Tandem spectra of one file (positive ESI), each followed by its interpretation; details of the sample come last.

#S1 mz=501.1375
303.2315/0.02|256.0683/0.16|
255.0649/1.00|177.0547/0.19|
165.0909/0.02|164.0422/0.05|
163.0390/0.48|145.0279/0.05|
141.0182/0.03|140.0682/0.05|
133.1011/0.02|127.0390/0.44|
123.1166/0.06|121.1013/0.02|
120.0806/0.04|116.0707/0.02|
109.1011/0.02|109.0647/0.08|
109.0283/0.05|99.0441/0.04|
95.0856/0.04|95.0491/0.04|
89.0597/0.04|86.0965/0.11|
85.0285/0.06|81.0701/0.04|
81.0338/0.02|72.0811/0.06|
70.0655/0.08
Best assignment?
Small ions: 123.1166 C9H15+, 86.0965 C5H12N+, 85.0285 C4H5O2+, 72.0811 C4H10N+, 70.0655 C4H8N+. Formula: undetermined. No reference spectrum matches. Elutes at 196 s.

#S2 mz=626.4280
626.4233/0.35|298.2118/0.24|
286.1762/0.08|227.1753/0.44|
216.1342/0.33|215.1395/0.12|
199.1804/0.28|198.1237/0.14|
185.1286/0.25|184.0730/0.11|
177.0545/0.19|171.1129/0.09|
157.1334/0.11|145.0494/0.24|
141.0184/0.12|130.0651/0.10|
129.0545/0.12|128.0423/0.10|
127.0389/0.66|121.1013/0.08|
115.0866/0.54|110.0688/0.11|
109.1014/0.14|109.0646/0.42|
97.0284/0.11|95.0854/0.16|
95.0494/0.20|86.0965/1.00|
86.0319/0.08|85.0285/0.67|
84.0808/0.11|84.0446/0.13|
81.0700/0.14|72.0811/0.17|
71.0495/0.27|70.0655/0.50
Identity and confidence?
Small ions: 130.0651 C9H8N+, 121.1013 C9H13+, 115.0866 C5H11N2O+, 109.1014 C8H13+, 95.0854 C7H11+, 95.0494 C6H7O+, 86.0965 C5H12N+, 85.0285 C4H5O2+, 84.0808 C5H10N+, 84.0446 C4H6NO+, 81.0700 C6H9+, 72.0811 C4H10N+, 71.0495 C4H7O+, 70.0655 C4H8N+. Formula: undetermined. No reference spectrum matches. Elutes at 197 s.

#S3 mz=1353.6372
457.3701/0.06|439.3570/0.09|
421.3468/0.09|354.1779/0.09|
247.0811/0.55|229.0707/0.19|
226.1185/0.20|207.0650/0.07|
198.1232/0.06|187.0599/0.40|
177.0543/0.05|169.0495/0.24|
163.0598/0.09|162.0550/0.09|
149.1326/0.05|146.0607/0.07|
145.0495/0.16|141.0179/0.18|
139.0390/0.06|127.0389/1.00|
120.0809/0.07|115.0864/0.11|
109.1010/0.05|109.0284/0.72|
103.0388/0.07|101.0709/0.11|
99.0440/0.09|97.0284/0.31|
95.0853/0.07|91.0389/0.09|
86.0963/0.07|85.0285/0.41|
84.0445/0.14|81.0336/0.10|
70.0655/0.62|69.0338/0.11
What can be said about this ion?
Small ions: 149.1326 C11H17+, 120.0809 C8H10N+, 115.0864 C5H11N2O+, 109.1010 C8H13+, 103.0388 C4H7O3+, 101.0709 C4H9N2O+, 95.0853 C7H11+, 91.0389 C3H7O3+, 86.0963 C5H12N+, 85.0285 C4H5O2+, 84.0445 C4H6NO+, 70.0655 C4H8N+, 69.0338 C4H5O+. Formula: undetermined. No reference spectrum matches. Elutes at 198 s.

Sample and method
Species: Mus musculus
Instrument: Q Exactive
Preparation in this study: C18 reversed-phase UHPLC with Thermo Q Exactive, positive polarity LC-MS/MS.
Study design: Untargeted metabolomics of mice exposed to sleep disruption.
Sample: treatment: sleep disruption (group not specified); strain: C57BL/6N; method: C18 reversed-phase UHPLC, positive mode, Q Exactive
Title: ONR MouseStudy
